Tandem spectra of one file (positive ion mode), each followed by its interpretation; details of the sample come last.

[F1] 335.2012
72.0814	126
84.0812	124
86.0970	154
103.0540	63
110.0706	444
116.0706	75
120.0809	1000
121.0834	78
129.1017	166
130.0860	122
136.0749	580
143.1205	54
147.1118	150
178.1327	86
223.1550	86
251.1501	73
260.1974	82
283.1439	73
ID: Small ions: 130.0860 C6H12NO2+, 116.0706 C5H10NO2+, 110.0706 C5H8N3+, 103.0540 C8H7+. No confident formula. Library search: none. RT 3.3 min.

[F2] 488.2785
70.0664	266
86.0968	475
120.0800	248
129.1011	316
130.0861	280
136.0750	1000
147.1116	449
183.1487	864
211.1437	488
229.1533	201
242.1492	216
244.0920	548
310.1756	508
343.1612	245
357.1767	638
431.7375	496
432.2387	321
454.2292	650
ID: Small ions: 136.0750 C8H10NO+, 130.0861 C6H12NO2+. No confident formula. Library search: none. RT 3.3 min.

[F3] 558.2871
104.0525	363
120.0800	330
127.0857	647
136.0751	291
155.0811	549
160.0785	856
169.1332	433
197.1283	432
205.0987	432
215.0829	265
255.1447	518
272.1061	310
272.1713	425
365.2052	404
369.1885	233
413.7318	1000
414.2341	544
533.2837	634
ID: Small ions: 169.1332 C9H17N2O+, 136.0751 C8H10NO+. No confident formula. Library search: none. RT 3.3 min.

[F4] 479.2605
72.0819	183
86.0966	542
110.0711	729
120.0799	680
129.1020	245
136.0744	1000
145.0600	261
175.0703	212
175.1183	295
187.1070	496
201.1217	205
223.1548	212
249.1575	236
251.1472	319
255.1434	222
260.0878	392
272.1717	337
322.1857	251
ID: Small ions: 145.0600 C5H9N2O3+, 86.0966 C5H12N+. No confident formula. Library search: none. RT 3.3 min.

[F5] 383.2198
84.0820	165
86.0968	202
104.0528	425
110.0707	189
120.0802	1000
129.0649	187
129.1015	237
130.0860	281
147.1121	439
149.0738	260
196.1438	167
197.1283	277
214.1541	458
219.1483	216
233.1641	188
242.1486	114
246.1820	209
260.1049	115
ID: Small ions: 130.0860 C6H12NO2+, 129.0649 C5H9N2O2+, 110.0707 C5H8N3+, 86.0968 C5H12N+. No confident formula. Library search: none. RT 3.3 min.

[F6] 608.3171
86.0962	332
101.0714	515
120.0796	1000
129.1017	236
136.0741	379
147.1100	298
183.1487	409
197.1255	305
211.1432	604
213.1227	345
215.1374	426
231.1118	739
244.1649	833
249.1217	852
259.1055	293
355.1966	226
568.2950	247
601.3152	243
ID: Small ions: 86.0962 C5H12N+. No confident formula. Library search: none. RT 3.3 min.

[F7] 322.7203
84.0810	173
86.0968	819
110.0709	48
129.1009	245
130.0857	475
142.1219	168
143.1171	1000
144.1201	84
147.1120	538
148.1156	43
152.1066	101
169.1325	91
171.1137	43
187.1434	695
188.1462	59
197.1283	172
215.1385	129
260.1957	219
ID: Small ions: 84.0810 C5H10N+. No confident formula. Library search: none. RT 3.3 min.

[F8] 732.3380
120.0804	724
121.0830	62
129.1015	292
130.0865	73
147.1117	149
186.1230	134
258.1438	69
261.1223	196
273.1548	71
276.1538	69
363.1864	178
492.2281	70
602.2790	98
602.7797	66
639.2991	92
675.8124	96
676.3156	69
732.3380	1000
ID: No confident formula. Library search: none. RT 3.4 min.

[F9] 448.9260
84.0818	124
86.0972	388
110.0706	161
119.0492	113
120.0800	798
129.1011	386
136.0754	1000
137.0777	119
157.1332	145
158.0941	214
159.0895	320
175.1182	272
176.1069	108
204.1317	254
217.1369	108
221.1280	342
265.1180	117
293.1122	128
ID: Small ions: 157.1332 C8H17N2O+, 136.0754 C8H10NO+, 110.0706 C5H8N3+. No confident formula. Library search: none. RT 3.4 min.

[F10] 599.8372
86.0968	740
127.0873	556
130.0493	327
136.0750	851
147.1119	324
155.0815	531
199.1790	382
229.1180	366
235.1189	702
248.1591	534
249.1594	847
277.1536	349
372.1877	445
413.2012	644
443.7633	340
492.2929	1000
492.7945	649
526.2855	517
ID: Small ions: 136.0750 C8H10NO+, 130.0493 C5H8NO3+, 86.0968 C5H12N+. No confident formula. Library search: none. RT 3.4 min.

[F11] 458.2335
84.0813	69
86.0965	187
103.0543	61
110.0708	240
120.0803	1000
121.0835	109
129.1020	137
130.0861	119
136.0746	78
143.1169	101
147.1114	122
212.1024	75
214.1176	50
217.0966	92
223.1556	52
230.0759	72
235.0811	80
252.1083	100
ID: Small ions: 130.0861 C6H12NO2+, 103.0543 C8H7+, 86.0965 C5H12N+. No confident formula. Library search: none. RT 3.4 min.

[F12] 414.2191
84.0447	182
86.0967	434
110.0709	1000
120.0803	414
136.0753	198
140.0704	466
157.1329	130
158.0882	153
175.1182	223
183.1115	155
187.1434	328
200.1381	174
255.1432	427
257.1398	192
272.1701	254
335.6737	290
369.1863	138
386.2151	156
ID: Small ions: 157.1329 C8H17N2O+, 140.0704 C7H10NO2+, 136.0753 C8H10NO+, 86.0967 C5H12N+, 84.0447 C4H6NO+. No confident formula. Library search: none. RT 3.4 min.

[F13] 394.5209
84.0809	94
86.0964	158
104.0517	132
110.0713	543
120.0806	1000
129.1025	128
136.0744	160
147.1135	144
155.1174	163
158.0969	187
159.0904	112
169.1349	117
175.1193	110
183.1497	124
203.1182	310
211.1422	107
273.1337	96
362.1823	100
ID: Small ions: 159.0904 C10H11N2+, 155.1174 C8H15N2O+, 86.0964 C5H12N+, 84.0809 C5H10N+. No confident formula. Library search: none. RT 3.4 min.

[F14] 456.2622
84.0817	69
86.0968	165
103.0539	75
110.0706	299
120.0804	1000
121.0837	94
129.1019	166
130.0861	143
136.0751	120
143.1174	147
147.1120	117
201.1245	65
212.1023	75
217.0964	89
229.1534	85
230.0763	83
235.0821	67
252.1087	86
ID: Small ions: 143.1174 C7H15N2O+, 136.0751 C8H10NO+, 130.0861 C6H12NO2+, 110.0706 C5H8N3+, 103.0539 C8H7+. No confident formula. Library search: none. RT 3.4 min.

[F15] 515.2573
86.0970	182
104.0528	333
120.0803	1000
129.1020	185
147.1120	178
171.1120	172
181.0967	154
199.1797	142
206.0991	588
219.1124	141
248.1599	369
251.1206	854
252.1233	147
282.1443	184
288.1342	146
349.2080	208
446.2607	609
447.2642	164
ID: Small ions: 171.1120 C8H15N2O2+. No confident formula. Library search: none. RT 3.4 min.

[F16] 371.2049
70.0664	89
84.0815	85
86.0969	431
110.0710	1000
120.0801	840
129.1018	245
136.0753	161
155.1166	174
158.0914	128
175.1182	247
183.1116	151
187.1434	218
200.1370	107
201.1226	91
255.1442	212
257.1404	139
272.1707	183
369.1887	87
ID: Small ions: 158.0914 C6H12N3O2+, 136.0753 C8H10NO+. No confident formula. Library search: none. RT 3.4 min.

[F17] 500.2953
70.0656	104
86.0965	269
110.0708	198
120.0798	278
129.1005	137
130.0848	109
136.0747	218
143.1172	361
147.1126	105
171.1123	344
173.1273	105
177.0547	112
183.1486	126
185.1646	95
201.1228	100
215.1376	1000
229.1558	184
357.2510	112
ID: Small ions: 143.1172 C7H15N2O+, 110.0708 C5H8N3+, 86.0965 C5H12N+. Formula candidates: C24H42N3O8+, score 0.25. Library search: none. RT 3.4 min.

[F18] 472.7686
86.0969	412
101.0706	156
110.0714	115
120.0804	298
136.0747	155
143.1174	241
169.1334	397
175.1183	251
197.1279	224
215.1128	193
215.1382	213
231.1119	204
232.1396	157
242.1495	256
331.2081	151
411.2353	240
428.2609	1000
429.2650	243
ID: Small ions: 169.1334 C9H17N2O+, 143.1174 C7H15N2O+, 101.0706 C4H9N2O+. No confident formula. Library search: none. RT 3.4 min.

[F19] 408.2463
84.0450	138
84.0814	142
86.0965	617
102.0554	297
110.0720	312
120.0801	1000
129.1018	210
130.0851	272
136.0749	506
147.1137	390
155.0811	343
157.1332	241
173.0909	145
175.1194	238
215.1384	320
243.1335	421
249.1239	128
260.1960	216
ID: Ion formula probably C21H34N3O5+. A better scan would help confirm this. RT 3.4 min.
Assigned peaks: m/z 86.0965 C5H12N+; m/z 102.0554 C4H8NO2+; m/z 130.0851 C6H12NO2+; m/z 136.0749 C8H10NO+; m/z 155.0811 C7H11N2O2+; m/z 157.1332 C8H17N2O+; m/z 173.0909 C7H13N2O3+; m/z 215.1384 C10H19N2O3+; m/z 243.1335 C11H19N2O4+; m/z 260.1960 C12H26N3O3+

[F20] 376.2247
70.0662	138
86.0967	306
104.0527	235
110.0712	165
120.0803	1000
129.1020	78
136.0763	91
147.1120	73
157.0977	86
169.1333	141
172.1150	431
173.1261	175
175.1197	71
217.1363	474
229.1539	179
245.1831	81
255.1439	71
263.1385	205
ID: C17H34N3O4S+; most likely C17H33N3O4S as [M+H]+. No structure assigned. A better scan would help confirm this. RT 3.4 min.
Assigned peaks: m/z 86.0967 C5H12N+; m/z 104.0527 C4H10NS+; m/z 110.0712 C5H8N3+; m/z 169.1333 C9H17N2O+; m/z 172.1150 C9H18NS+; m/z 217.1363 C10H21N2OS+; m/z 229.1539 C11H21N2O3+

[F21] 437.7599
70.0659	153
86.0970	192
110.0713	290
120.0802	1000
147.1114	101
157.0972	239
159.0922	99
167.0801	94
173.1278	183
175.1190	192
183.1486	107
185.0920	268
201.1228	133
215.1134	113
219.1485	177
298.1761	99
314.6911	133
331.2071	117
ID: Small ions: 173.1278 C8H17N2O2+. No confident formula. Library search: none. RT 3.5 min.

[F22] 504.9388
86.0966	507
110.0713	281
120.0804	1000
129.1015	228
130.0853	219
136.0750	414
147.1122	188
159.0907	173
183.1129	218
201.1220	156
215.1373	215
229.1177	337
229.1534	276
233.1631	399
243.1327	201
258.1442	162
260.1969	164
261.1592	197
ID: Small ions: 159.0907 C10H11N2+, 136.0750 C8H10NO+, 86.0966 C5H12N+. No confident formula. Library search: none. RT 3.5 min.

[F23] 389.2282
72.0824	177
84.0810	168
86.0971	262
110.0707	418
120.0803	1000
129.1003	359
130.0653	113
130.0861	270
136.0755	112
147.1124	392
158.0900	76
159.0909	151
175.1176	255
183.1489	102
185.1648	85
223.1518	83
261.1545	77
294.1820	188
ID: Ion formula probably C18H33N2O7+. This spectrum alone may not be enough to confirm it. RT 3.5 min.
Assigned peaks: m/z 84.0810 C5H10N+; m/z 130.0653 C9H8N+; m/z 130.0861 C6H12NO2+; m/z 136.0755 C8H10NO+; m/z 159.0909 C10H11N2+; m/z 183.1489 C10H19N2O+; m/z 185.1648 C10H21N2O+; m/z 223.1518 C10H23O5+; m/z 294.1820 C17H26O4+•

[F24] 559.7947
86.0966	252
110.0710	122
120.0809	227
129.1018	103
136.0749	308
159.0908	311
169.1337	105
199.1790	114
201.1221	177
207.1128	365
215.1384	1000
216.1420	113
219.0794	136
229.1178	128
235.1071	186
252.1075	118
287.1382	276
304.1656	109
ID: Small ions: 159.0908 C10H11N2+, 136.0749 C8H10NO+, 86.0966 C5H12N+. No confident formula. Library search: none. RT 3.5 min.

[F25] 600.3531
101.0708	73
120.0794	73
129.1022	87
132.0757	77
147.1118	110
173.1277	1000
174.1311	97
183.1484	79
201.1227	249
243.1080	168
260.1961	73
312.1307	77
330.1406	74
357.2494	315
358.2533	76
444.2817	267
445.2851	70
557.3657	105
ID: Small ions: 173.1277 C8H17N2O2+, 101.0708 C4H9N2O+. No confident formula. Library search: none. RT 3.5 min.

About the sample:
Sample origin: Mus musculus
Instrument: impact
This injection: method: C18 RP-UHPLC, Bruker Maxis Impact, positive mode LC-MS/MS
Tags: GNPS, Metabolomics, mus musculus
Accession: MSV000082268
